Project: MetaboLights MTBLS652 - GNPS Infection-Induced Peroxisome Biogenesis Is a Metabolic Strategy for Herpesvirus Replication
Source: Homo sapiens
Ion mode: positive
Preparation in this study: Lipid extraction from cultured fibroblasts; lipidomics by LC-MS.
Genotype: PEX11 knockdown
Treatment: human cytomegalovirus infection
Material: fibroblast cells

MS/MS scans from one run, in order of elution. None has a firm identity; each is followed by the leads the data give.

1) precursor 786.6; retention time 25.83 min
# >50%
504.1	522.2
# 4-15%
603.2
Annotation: Ion formula probably C44H85NO8P+.

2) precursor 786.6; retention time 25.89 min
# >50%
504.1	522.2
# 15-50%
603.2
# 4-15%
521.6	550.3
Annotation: Ion formula probably C44H85NO8P+.

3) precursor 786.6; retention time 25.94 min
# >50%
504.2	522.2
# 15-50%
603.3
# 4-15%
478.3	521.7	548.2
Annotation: Ion formula probably C44H85NO8P+. This scan alone may not settle the call.
